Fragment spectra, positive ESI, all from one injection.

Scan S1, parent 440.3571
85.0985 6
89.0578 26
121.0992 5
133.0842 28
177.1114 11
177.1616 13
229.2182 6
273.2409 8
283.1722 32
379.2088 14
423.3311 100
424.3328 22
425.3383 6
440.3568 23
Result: The ion is C22H50NO7+. A better scan would help confirm this. Elutes at 6.0 min.

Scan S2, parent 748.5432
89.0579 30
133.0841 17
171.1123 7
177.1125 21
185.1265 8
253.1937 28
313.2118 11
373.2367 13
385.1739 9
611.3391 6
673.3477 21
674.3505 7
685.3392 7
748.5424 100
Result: Tentative composition C36H78NO14+. A better scan would help confirm this. Elutes at 5.9 min.

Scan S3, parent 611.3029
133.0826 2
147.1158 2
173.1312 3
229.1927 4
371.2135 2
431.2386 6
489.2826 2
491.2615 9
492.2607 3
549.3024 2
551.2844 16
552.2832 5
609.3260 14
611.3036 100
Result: Tentative composition C29H48NaO12+. A better scan would help confirm this. Elutes at 6.0 min.
Peak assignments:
  611.3036: precursor
  549.3024: C28H46NaO9+ (loss of CH2O3)
  431.2386: C23H36NaO6+
  173.1312: C13H17+
  147.1158: C11H15+

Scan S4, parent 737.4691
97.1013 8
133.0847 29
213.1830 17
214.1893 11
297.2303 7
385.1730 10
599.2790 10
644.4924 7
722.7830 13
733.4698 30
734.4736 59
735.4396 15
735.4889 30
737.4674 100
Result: Low-mass fragments fit 97.1013 C7H13+. Formula: undetermined. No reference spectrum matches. Elutes at 6.0 min.

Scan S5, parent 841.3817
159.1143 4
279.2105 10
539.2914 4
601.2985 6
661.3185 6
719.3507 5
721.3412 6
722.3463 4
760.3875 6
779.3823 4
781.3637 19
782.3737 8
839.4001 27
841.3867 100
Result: Tentative composition C39H62NaO18+. This ion alone may not settle the call. Elutes at 6.0 min.
Peak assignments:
  841.3867: precursor
  782.3737: C39H58O16+•
  779.3823: C38H60NaO15+ (loss of CH2O3)
  719.3507: C34H55O16+
  661.3185: C33H50NaO12+
  601.2985: C31H46NaO10+
  279.2105: C21H27+

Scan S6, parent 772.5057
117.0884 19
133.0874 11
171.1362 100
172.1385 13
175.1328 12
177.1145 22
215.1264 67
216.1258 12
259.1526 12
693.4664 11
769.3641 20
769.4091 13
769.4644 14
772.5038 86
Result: Tentative composition C37H74NO15+. A better scan would help confirm this. Elutes at 5.9 min.

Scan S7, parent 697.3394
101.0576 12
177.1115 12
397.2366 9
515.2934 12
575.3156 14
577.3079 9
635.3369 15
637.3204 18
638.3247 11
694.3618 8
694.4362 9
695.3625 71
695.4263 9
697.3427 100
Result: Tentative composition C33H54NaO14+. A better scan would help confirm this. Elutes at 6.0 min.

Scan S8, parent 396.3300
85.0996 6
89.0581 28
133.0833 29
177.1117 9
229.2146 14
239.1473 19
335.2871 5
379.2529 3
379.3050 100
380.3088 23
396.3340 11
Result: Likely formula C20H42O6 ([M+NH4]+, ion C20H46NO6+). Class: Organooxygen compounds. A better scan would help confirm this. Elutes at 6.0 min.
Peak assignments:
  396.3340: precursor
  379.3050: C20H43O6+ (loss of NH3)
  239.1473: C10H23O6+
Chance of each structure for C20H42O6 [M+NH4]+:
  45% 2-[2-[2-[2-(2-decoxyethoxy)ethoxy]ethoxy]ethoxy]ethanol, CCCCCCCCCCOCCOCCOCCOCCOCCO
  5% CCCCC(C)CCCCOCCOCCOCCOCCOCCO
  3% CCCCCC(CCC)COCCOCCOCCOCCOCCO
  47% other

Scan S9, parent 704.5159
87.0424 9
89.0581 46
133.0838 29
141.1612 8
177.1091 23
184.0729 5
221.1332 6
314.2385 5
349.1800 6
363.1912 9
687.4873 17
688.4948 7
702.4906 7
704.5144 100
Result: Tentative composition C34H74NO13+. A better scan would help confirm this. Elutes at 5.9 min.

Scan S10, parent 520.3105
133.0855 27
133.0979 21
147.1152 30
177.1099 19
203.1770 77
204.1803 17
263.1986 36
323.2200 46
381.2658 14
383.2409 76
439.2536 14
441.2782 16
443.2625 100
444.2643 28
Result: The ion is C25H46NO10+. A better scan would help confirm this. Elutes at 5.9 min.
Peak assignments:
  443.2625: C23H39O8+ (loss of C2H7NO2)
  439.2536: C20H39O10+ (loss of C5H7N)
  383.2409: C21H35O6+
  323.2200: C19H31O4+
  263.1986: C17H27O2+

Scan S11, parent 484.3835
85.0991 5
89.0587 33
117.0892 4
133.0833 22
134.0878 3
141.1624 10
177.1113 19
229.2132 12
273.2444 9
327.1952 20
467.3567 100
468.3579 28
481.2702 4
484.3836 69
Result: Tentative composition C24H54NO8+. A better scan would help confirm this. Elutes at 6.0 min.
Peak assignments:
  484.3836: precursor
  467.3567: C24H51O8+ (loss of NH3)
  89.0587: C4H9O2+
Chance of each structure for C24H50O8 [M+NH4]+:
  30% CCCCCCCCCCOCCOCCOCCOCCOCCOCCOCCO
  3% CCCCCCC(CCC)OCCOCCOCCOCCOCCOCCOCCO
  67% other

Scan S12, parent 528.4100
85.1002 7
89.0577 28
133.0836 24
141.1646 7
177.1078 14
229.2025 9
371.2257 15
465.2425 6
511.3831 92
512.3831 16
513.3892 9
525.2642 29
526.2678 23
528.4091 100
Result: Likely formula C26H54O9 ([M+NH4]+, ion C26H58NO9+). Elutes at 6.0 min.

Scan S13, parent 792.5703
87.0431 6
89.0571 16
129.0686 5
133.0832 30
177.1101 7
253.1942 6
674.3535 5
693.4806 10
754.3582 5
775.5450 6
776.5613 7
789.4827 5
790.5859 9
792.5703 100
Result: Precursor loses NH3 to 775.5450. Low-mass fragments fit 87.0431 C4H7O2+. Formula: undetermined. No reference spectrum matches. Elutes at 5.9 min.

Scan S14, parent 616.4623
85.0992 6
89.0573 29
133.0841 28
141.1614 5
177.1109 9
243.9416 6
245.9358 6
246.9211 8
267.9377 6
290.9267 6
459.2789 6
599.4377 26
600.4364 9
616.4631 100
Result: Tentative composition C30H66NO11+. A better scan would help confirm this. Elutes at 5.9 min.

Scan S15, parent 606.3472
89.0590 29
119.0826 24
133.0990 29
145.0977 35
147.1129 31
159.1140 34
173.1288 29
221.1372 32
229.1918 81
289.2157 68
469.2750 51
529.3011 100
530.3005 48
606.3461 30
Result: Tentative composition C29H52NO12+. A better scan would help confirm this. Elutes at 6.1 min.

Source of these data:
Organism or sample type: Homo sapiens
Instrument: maXis impact HD
Preparation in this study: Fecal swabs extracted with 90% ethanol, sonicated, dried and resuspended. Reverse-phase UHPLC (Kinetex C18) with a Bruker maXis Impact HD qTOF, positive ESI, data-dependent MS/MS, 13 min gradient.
Sample metadata: material: stool (fecal swab); method: reverse-phase C18 LC-MS, maXis Impact HD qTOF; extract: 90% ethanol-water
Dataset: American Gut Phase 1 - Metabolomics
Keywords: human, stool, fecal, metabolome
